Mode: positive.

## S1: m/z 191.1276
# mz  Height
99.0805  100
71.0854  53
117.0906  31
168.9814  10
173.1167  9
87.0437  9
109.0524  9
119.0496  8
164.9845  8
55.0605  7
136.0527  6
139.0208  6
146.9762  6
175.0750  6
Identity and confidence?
Ion C9H19O4+, likely [M+H]+ of C9H18O4; structure open. (p = 0.79). It comes off at 14.2 min.
Peak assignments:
71.0854 C5H11+
87.0437 C4H7O2+
99.0805 C6H11O+ (C3H8O3 lost)
117.0906 C6H13O2+ (C3H6O2 lost)
173.1167 C9H17O3+ (H2O lost)
Chance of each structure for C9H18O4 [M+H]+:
38% [(2R)-2,3-dihydroxypropyl] hexanoate, CCCCCC(=O)OCC(O)CO
62% not listed

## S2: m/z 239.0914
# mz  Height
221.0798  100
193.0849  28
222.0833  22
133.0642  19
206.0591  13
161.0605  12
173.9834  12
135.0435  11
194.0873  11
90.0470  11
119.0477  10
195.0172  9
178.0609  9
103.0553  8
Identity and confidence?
Ion C12H15O5+, likely [M+H]+ of C12H14O5; structure open. It comes off at 14.3 min.

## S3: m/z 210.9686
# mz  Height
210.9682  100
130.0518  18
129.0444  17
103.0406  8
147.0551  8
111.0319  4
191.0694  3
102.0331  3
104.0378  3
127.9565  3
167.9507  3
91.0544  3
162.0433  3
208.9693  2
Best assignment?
No confident formula. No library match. It comes off at 14.1 min.

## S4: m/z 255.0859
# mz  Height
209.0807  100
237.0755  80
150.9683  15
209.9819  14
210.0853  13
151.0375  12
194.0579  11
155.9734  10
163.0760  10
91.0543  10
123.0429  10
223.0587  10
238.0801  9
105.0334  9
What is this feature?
Neutral losses: H2O to 237.0755, CH2O2 to 209.0807. Tentative formulas, best first: C12H15O6+, score 0.92. Top candidate: [M+H]+ of C12H14O6. Under C12H15O6+: main product ions: 237.0755 C12H13O5+, 209.0807 C11H13O4+, 163.0760 C10H11O2+, 105.0334 C7H5O+, 91.0543 C7H7+. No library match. It comes off at 14.0 min.

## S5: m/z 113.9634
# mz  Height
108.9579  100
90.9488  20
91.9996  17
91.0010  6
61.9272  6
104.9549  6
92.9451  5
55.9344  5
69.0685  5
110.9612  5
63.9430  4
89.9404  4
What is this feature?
Likely inorganic or metal-containing ion. (p = 0.80). It comes off at 14.3 min.

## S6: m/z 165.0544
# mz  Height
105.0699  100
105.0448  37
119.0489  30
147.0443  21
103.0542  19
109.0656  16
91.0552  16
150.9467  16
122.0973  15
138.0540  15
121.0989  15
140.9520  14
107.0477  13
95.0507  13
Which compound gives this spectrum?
Ion formula C9H9O3+; adduct and structure open. It comes off at 14.0 min.

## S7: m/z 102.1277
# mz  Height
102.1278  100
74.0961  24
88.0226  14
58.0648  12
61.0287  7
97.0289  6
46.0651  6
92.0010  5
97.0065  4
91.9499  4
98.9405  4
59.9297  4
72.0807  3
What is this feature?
Ion formula C6H16N+; adduct and structure open. This scan alone may not settle the call. It comes off at 14.1 min.

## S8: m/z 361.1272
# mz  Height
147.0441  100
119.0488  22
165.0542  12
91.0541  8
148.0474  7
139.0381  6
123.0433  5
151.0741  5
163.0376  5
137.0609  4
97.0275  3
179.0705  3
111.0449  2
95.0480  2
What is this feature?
Ion C19H21O7+, likely [M+H]+ of C19H20O7; structure open. Class: Cinnamic acids and derivatives. (p = 0.73). It comes off at 14.2 min.
Peak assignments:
91.0541 C7H7+
119.0488 C8H7O+
123.0433 C7H7O2+
139.0381 C7H7O3+
147.0441 C9H7O2+
165.0542 C9H9O3+

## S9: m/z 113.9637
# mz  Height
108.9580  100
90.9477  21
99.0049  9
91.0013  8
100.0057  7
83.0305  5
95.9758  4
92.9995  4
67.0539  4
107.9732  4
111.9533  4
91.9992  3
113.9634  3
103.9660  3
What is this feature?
Likely inorganic or metal-containing ion. (p = 0.80). It comes off at 14.3 min.

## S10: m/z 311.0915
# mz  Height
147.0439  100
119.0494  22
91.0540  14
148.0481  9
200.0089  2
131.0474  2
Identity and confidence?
Tentative composition C18H15O5+. This scan alone may not settle the call. (p = 0.88). It comes off at 14.1 min.
Peak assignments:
91.0540 C7H7+
119.0494 C8H7O+
147.0439 C9H7O2+

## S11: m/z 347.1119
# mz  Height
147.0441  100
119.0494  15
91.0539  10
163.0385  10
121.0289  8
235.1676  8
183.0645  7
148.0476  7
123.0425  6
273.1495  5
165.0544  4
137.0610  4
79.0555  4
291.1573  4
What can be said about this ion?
Tentative composition C18H19O7+. (p = 0.86). It comes off at 14.3 min.
Peak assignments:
91.0539 C7H7+
119.0494 C8H7O+
121.0289 C7H5O2+
147.0441 C9H7O2+
163.0385 C9H7O3+
165.0544 C9H9O3+
183.0645 C9H11O4+

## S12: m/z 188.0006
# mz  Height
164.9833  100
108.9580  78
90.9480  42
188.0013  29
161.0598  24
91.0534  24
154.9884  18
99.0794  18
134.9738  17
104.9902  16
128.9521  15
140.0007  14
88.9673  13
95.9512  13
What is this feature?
No confident formula. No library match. It comes off at 14.3 min.

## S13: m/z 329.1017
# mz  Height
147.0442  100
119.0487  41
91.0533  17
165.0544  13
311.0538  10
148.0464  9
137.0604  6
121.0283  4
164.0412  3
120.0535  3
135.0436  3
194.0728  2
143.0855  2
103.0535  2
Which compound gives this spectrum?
Tentative composition C18H17O6+. (p = 0.77). It comes off at 14.3 min.
Peak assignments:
91.0533 C7H7+
119.0487 C8H7O+
121.0283 C7H5O2+
137.0604 C8H9O2+
147.0442 C9H7O2+
165.0544 C9H9O3+

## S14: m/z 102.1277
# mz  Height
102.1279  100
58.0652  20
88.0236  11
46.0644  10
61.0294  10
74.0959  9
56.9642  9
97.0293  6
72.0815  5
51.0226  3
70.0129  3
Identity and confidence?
Likely Triethylamine, CCN(CC)CC (C6H15N, [M+H]+). Class: Organonitrogen compounds. (p = 0.70). It comes off at 14.2 min.
Peak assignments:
46.0644 C2H8N+ (C4H8 lost)
58.0652 C3H8N+ (C3H8 lost)
72.0815 C4H10N+ (C2H6 lost)
74.0959 C4H12N+ (C2H4 lost)
102.1279 precursor
Chance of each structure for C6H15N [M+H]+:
70% Triethylamine, CCN(CC)CC
30% not listed

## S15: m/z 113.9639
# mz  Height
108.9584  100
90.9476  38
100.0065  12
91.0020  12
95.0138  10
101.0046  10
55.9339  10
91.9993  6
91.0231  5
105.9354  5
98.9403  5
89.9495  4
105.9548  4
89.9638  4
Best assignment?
Likely inorganic or metal-containing ion. (p = 0.80). It comes off at 14.3 min.

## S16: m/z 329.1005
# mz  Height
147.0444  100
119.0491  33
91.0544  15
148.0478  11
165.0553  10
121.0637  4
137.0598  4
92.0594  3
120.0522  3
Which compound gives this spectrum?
Tentative composition C18H17O6+. (p = 0.77). It comes off at 14.1 min.
Peak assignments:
91.0544 C7H7+
119.0491 C8H7O+
147.0444 C9H7O2+
165.0553 C9H9O3+

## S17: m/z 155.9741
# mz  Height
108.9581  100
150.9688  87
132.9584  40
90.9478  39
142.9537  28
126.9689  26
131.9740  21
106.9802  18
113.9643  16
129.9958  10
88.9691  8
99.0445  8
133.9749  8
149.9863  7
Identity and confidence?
Likely inorganic or metal-containing ion. (p = 0.80). It comes off at 14.0 min.

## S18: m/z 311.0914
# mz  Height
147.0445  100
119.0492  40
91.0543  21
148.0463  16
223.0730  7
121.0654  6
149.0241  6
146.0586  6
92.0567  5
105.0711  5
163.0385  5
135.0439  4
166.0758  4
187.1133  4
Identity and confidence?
Tentative composition C18H15O5+. This scan alone may not settle the call. (p = 0.89). It comes off at 14.1 min.
Peak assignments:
91.0543 C7H7+
119.0492 C8H7O+
121.0654 C8H9O+
135.0439 C8H7O2+
147.0445 C9H7O2+
149.0241 C8H5O3+
163.0385 C9H7O3+

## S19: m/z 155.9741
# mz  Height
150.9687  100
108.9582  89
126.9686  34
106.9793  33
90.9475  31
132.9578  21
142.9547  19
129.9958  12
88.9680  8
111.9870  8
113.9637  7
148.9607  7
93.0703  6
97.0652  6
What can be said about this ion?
Likely inorganic or metal-containing ion. (p = 0.80). It comes off at 14.3 min.

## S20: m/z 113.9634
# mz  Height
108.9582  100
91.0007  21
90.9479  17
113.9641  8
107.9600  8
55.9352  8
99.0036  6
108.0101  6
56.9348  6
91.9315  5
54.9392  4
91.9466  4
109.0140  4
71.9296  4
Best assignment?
Likely inorganic or metal-containing ion. (p = 0.80). It comes off at 14.2 min.

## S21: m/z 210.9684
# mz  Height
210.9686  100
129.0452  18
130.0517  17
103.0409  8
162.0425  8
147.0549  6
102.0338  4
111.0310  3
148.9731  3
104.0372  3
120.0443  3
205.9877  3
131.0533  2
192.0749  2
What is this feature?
No confident formula. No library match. It comes off at 14.1 min.

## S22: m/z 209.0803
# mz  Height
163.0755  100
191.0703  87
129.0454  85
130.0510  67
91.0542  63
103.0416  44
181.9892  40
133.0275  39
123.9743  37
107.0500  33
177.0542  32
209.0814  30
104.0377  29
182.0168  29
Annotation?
Ion C11H13O4+, likely [M+H]+ of C11H12O4; structure open. It comes off at 14.2 min.

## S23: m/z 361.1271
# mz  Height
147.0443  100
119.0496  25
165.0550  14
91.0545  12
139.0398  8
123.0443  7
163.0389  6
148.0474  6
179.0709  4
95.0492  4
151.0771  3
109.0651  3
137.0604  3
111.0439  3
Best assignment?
Ion C19H21O7+, likely [M+H]+ of C19H20O7; structure open. Class: Cinnamic acids and derivatives. (p = 0.73). It comes off at 14.3 min.
Peak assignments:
91.0545 C7H7+
119.0496 C8H7O+
123.0443 C7H7O2+
139.0398 C7H7O3+
147.0443 C9H7O2+
163.0389 C9H7O3+
165.0550 C9H9O3+
179.0709 C10H11O3+

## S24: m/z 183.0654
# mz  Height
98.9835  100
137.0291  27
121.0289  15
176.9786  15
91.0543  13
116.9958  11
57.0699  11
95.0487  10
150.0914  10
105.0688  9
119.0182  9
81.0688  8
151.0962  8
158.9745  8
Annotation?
Tentative composition C9H11O4+. This scan alone may not settle the call. Some main peaks are unassigned, so the spectrum may be mixed. It comes off at 14.4 min.

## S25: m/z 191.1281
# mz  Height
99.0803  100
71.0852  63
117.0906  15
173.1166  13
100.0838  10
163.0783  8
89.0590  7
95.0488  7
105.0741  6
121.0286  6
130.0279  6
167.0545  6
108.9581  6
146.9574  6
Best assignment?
Ion C9H19O4+, likely [M+H]+ of C9H18O4; structure open. This scan alone may not settle the call. (p = 0.73). It comes off at 14.2 min.
Peak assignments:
71.0852 C5H11+
89.0590 C4H9O2+
95.0488 C6H7O+ (C3H12O3 lost)
99.0803 C6H11O+ (C3H8O3 lost)
117.0906 C6H13O2+ (C3H6O2 lost)
173.1166 C9H17O3+ (H2O lost)
Chance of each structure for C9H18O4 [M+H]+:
28% [(2R)-2,3-dihydroxypropyl] hexanoate, CCCCCC(=O)OCC(O)CO
72% not listed

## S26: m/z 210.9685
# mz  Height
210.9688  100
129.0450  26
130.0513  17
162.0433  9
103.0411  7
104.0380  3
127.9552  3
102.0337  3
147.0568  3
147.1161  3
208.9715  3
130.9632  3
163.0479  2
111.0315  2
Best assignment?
No confident formula. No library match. It comes off at 14.0 min.

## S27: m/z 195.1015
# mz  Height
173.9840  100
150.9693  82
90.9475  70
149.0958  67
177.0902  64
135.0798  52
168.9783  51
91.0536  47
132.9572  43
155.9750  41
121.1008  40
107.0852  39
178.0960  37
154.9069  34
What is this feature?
Ion C11H15O3+, likely [M+H]+ of C11H14O3; structure open. Some main peaks are unassigned, so the spectrum may be mixed. It comes off at 14.3 min.

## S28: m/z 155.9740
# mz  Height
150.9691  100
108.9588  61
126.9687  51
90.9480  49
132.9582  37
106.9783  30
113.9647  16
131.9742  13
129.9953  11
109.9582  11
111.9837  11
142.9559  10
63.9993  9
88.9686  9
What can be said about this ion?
Likely inorganic or metal-containing ion. (p = 0.80). It comes off at 14.0 min.

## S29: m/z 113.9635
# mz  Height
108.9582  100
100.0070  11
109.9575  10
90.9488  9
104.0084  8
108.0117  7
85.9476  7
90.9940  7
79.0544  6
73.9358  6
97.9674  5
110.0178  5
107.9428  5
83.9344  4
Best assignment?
Likely inorganic or metal-containing ion. (p = 0.65). It comes off at 14.4 min.

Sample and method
Organism: Stereospermum acuminatissimum
Study design: Dereplication of iridoid-type compounds in an extract of Stereospermum acuminatissimum using GNPS molecular networking.
Project: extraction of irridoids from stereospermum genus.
Tags: iridoids
Accession: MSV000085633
